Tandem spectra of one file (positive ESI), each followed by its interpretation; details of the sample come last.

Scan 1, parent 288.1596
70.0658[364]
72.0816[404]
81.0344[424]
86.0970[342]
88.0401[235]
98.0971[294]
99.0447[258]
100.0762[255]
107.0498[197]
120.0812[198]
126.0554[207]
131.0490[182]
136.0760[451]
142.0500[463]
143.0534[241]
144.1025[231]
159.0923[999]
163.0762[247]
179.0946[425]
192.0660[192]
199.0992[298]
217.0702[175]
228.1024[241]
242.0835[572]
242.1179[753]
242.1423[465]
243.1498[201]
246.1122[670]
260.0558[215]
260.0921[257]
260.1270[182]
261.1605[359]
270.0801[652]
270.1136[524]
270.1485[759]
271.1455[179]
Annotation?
Ion C17H22NO3+, likely [M+H]+ of C17H21NO3; structure open. RT 535 s.
Structure candidates for C17H21NO3 [M+H]+, most likely first: Maritidine, COc1cc2c(cc1OC)C13C=CC(O)CC1N(CC3)C2: 7%; Pluviine, COc1cc2c(cc1OC)C1C(O)CC=C3CCN(C2)C31: 4%; something else: 89%
Peaks: 70.0658 C4H8N+; 72.0816 C4H10N+; 81.0344 C5H5O+; 86.0970 C5H12N+; 88.0401 C3H6NO2+; 98.0971 C6H12N+; 99.0447 C5H7O2+; 100.0762 C5H10NO+; 107.0498 C7H7O+; 120.0812 C8H10N+; 126.0554 C6H8NO2+; 131.0490 C9H7O+; 136.0760 C8H10NO+; 142.0500 C6H8NO3+; 144.1025 C7H14NO2+; 163.0762 C10H11O2+; 179.0946 C10H13NO2+•; 192.0660 C10H10NO3+; 199.0992 C13H13NO+•; 228.1024 C14H14NO2+; 242.1179 C15H16NO2+

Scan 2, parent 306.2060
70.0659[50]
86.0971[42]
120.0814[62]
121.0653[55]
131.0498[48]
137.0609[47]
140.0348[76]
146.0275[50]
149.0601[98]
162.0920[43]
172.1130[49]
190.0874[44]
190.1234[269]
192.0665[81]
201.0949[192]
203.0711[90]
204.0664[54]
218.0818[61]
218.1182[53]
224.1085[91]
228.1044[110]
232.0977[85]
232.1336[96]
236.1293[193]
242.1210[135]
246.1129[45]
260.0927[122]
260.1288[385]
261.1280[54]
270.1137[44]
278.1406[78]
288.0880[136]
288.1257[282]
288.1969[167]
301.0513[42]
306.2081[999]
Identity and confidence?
Ion C18H28NO3+, likely [M+H]+ of C18H27NO3; structure open. RT 535 s.

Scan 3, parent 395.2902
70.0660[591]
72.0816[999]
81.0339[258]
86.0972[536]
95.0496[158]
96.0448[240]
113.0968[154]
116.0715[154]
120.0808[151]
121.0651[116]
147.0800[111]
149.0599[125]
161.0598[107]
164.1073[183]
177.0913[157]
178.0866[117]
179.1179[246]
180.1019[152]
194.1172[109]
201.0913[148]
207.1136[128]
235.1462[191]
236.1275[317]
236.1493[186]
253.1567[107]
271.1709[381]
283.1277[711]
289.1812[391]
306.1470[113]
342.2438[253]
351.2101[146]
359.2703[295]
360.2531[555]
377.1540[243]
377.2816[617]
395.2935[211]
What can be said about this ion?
Tentative composition C22H39N2O4+. RT 535 s.
Structure candidates for C22H38N2O4 [M+H]+, most likely first: CN(C)CCOC(=O)CC12CC3CC(C1)CC(CC(=O)OCCN(C)C)(C3)C2: 29%; something else: 71%
Peaks: 70.0660 C4H8N+; 72.0816 C4H10N+; 81.0339 C5H5O+; 86.0972 C5H12N+; 95.0496 C6H7O+; 96.0448 C5H6NO+; 113.0968 C7H13O+; 116.0715 C5H10NO2+; 120.0808 C8H10N+; 121.0651 C8H9O+; 149.0599 C9H9O2+; 161.0598 C10H9O2+; 164.1073 C10H14NO+; 177.0913 C11H13O2+; 178.0866 C10H12NO2+; 179.1179 C10H15N2O+; 180.1019 C10H14NO2+; 201.0913 C13H13O2+; 207.1136 C11H15N2O2+; 253.1567 C13H21N2O3+; 342.2438 C22H32NO2+; 359.2703 C22H35N2O2+; 377.2816 C22H37N2O3+; 395.2935 C22H39N2O4+ precursor

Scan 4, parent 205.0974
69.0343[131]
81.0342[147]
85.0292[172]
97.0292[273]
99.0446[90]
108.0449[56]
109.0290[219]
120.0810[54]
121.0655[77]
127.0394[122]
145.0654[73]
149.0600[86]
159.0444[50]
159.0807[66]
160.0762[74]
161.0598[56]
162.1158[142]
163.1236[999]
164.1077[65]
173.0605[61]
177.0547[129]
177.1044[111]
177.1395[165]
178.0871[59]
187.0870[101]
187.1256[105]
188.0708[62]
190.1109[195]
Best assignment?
Tentative composition C11H13N2O2+. RT 535 s.

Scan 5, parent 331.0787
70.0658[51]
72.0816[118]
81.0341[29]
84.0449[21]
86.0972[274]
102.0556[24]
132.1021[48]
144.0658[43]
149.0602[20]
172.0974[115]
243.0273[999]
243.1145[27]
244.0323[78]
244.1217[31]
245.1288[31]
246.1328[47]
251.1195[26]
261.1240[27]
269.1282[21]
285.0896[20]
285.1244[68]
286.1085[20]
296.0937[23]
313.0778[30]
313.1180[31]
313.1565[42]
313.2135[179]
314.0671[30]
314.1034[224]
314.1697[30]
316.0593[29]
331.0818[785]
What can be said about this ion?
Small ions: 172.0974 C8H14NO3+, 86.0972 C5H12N+, 72.0816 C4H10N+, 70.0658 C4H8N+. Commonly read as 86.0972 (leucine or isoleucine immonium), though other structures fit. No confident formula. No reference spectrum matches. RT 537 s.

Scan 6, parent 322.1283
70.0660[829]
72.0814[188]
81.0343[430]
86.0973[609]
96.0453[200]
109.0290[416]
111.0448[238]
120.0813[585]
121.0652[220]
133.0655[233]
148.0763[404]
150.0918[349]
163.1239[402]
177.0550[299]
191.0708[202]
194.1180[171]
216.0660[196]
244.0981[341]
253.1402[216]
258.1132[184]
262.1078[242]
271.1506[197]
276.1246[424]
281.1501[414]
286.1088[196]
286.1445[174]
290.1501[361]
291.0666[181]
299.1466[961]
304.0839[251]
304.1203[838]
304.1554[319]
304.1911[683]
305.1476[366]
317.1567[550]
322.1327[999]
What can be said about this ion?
Tentative composition C16H20NO6+. RT 537 s.
Peaks: 70.0660 C4H8N+; 72.0814 C4H10N+; 81.0343 C5H5O+; 86.0973 C5H12N+; 96.0453 C5H6NO+; 109.0290 C6H5O2+; 111.0448 C6H7O2+; 120.0813 C8H10N+; 121.0652 C8H9O+; 133.0655 C9H9O+; 148.0763 C9H10NO+; 150.0918 C9H12NO+; 177.0550 C10H9O3+; 191.0708 C11H11O3+; 194.1180 C11H16NO2+; 216.0660 C12H10NO3+; 244.0981 C14H14NO3+; 258.1132 C15H16NO3+; 262.1078 C14H16NO4+; 276.1246 C15H18NO4+; 286.1088 C16H16NO4+; 304.1203 C16H18NO5+; 322.1327 C16H20NO6+ precursor

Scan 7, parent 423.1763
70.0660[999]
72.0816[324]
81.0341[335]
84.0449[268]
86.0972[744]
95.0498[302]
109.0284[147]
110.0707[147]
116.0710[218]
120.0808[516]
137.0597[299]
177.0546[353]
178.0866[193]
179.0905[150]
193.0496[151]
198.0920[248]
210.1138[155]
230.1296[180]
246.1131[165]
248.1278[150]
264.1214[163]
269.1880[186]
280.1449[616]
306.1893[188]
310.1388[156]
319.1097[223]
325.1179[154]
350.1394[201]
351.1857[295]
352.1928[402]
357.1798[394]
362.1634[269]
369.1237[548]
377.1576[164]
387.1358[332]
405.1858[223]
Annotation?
Small ions: 120.0808 C8H10N+, 116.0710 C5H10NO2+, 95.0498 C6H7O+, 86.0972 C5H12N+, 84.0449 C4H6NO+, 81.0341 C5H5O+, 72.0816 C4H10N+, 70.0660 C4H8N+. Commonly read as 120.0808 (phenylalanine immonium), 86.0972 (leucine or isoleucine immonium), 84.0449 (glutamate or glutamine fragment), though other structures fit. No confident formula. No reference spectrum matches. RT 537 s.

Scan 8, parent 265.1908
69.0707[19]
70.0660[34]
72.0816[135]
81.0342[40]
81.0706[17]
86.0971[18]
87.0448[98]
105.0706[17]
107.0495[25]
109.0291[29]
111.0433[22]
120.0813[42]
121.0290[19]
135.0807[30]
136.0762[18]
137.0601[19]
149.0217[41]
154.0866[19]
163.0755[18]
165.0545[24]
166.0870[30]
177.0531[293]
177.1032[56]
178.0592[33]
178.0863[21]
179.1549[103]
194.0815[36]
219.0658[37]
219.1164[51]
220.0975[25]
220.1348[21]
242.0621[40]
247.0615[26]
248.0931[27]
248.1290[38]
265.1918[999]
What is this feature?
Tentative composition C15H25N2O2+. This ion alone may not settle the call. RT 538 s.
Peaks: 69.0707 C5H9+; 70.0660 C4H8N+; 72.0816 C4H10N+; 81.0342 C5H5O+; 81.0706 C6H9+; 86.0971 C5H12N+; 87.0448 C4H7O2+; 105.0706 C8H9+; 107.0495 C7H7O+; 109.0291 C6H5O2+; 120.0813 C8H10N+; 121.0290 C7H5O2+; 135.0807 C9H11O+; 136.0762 C8H10NO+; 137.0601 C8H9O2+; 154.0866 C8H12NO2+; 163.0755 C10H11O2+; 166.0870 C9H12NO2+; 177.1032 C10H13N2O+; 178.0863 C10H12NO2+; 179.1549 C11H19N2+; 220.1348 C13H18NO2+; 265.1918 C15H25N2O2+ precursor

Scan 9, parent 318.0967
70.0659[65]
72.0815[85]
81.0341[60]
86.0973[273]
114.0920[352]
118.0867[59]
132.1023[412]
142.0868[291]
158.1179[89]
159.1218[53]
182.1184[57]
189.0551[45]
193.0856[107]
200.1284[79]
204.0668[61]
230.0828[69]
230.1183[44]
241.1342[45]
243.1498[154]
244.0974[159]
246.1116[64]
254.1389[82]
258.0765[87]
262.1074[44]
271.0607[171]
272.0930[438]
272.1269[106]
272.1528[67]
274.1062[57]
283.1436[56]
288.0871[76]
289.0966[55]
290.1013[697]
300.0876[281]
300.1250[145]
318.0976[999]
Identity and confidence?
Tentative composition C16H16NO6+. RT 539 s.

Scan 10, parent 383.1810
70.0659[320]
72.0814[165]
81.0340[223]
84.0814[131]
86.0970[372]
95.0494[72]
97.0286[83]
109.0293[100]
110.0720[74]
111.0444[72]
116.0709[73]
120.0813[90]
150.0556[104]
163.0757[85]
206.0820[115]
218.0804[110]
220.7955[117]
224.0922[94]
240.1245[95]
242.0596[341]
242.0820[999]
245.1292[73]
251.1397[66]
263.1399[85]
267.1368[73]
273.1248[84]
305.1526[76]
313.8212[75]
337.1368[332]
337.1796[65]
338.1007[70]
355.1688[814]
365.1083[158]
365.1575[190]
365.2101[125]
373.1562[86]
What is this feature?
Tentative composition C18H27N2O7+. This ion alone may not settle the call. RT 542 s.

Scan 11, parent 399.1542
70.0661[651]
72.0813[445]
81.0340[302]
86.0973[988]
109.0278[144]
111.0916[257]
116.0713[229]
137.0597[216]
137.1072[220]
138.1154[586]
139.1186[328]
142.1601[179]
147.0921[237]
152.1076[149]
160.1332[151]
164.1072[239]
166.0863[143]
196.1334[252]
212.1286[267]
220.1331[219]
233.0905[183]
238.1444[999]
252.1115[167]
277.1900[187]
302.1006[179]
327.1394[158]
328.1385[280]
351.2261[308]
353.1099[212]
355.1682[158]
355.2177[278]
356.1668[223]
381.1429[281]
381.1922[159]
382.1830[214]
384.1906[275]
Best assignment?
Tentative composition C19H24N2NaO6+. This ion alone may not settle the call. RT 542 s.
Peaks: 70.0661 C4H8N+; 72.0813 C4H10N+; 81.0340 C5H5O+; 86.0973 C5H12N+; 111.0916 C6H11N2+; 116.0713 C5H10NO2+; 137.0597 C8H9O2+; 137.1072 C8H13N2+; 142.1601 C9H20N+; 147.0921 C9H11N2+; 152.1076 C9H14NO+; 160.1332 C8H18NO2+; 164.1072 C10H14NO+; 166.0863 C9H12NO2+; 196.1334 C11H18NO2+; 212.1286 C11H18NO3+; 233.0905 C10H14N2NaO3+; 238.1444 C13H20NO3+; 252.1115 C12H16N2O4+•; 302.1006 C14H17NNaO5+; 381.1429 C19H22N2NaO5+

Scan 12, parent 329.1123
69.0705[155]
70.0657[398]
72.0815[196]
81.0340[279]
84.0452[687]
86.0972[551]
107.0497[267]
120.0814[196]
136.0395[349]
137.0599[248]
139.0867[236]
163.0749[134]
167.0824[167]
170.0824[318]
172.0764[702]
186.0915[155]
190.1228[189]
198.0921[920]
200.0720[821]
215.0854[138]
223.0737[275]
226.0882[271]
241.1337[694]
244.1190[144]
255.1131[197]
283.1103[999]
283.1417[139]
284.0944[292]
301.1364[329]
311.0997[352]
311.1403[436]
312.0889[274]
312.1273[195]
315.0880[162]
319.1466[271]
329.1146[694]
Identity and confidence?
Tentative composition C17H17N2O5+. The call may need more than this one scan. RT 543 s.
Peaks: 69.0705 C5H9+; 70.0657 C4H8N+; 72.0815 C4H10N+; 81.0340 C5H5O+; 84.0452 C4H6NO+; 107.0497 C7H7O+; 120.0814 C8H10N+; 136.0395 C7H6NO2+; 137.0599 C8H9O2+; 139.0867 C7H11N2O+; 167.0824 C8H11N2O2+; 170.0824 C8H12NO3+; 172.0764 C11H10NO+; 186.0915 C12H12NO+; 198.0921 C13H12NO+; 200.0720 C12H10NO2+; 226.0882 C14H12NO2+; 241.1337 C15H17N2O+; 255.1131 C15H15N2O2+; 312.0889 C17H14NO5+; 329.1146 C17H17N2O5+ precursor

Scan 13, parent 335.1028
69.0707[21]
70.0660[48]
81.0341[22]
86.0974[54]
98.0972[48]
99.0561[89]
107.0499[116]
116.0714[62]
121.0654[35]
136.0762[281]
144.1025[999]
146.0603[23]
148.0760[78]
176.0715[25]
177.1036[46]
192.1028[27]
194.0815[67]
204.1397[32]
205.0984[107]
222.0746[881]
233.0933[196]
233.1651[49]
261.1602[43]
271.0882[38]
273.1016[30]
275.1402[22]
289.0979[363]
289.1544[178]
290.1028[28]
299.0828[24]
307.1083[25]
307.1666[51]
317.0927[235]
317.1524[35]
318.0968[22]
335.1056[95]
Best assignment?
Tentative composition C19H15N2O4+. RT 545 s.

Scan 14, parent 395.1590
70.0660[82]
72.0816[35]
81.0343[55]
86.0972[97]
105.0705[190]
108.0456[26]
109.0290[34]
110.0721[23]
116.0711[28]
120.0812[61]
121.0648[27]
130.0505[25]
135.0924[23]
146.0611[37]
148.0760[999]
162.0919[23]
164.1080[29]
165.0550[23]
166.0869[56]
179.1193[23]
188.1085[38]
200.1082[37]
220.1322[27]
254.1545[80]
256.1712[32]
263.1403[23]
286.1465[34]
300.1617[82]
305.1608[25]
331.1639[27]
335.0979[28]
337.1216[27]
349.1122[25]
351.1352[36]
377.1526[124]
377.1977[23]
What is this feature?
Small ions: 120.0812 C8H10N+, 105.0705 C8H9+, 86.0972 C5H12N+, 81.0343 C5H5O+, 70.0660 C4H8N+. Tentative formulas, best first: C22H23N2O5+ (score 0.10, explains 97%). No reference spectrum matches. RT 547 s.

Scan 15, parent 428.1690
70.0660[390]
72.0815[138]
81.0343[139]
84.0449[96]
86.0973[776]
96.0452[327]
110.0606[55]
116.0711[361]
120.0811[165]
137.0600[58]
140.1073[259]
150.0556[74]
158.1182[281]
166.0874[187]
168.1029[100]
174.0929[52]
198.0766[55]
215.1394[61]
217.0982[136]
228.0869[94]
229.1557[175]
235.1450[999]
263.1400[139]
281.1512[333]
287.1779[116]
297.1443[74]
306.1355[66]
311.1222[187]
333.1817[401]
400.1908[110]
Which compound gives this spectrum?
Small ions: 168.1029 C9H14NO2+, 166.0874 C9H12NO2+, 158.1182 C8H16NO2+, 140.1073 C8H14NO+, 120.0811 C8H10N+, 116.0711 C5H10NO2+, 110.0606 C6H8NO+, 96.0452 C5H6NO+, 86.0973 C5H12N+, 84.0449 C4H6NO+, 81.0343 C5H5O+, 72.0815 C4H10N+, 70.0660 C4H8N+. Commonly read as 120.0811 (phenylalanine immonium), 86.0973 (leucine or isoleucine immonium), 70.0660 (proline immonium), though other structures fit. No confident formula. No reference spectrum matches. RT 547 s.

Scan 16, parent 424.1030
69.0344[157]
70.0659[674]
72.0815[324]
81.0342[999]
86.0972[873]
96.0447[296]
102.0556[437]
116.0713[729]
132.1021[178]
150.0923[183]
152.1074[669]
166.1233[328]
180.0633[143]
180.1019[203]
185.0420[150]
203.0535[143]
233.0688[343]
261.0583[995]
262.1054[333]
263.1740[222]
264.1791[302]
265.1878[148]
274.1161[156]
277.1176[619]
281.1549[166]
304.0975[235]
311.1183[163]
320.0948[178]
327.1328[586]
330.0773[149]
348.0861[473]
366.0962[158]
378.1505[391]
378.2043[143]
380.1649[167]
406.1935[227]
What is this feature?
Small ions: 166.1233 C10H16NO+, 152.1074 C9H14NO+, 150.0923 C9H12NO+, 116.0713 C5H10NO2+, 102.0556 C4H8NO2+, 96.0447 C5H6NO+, 86.0972 C5H12N+, 81.0342 C5H5O+, 72.0815 C4H10N+, 70.0659 C4H8N+, 69.0344 C4H5O+. Commonly read as 86.0972 (leucine or isoleucine immonium), 70.0659 (proline immonium), though other structures fit. Tentative formulas, best first: C17H23NNaO8S+ (score 0.19, explains 85%). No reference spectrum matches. RT 547 s.

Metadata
Source given for the study: cereal vinegar sediment (food)
Acquired on: Q Exactive HF-X
Run details: extract: 80% methanol; material: cereal vinegar sediment; method: positive mode, HSS T3, Q Exactive HF-X
Title: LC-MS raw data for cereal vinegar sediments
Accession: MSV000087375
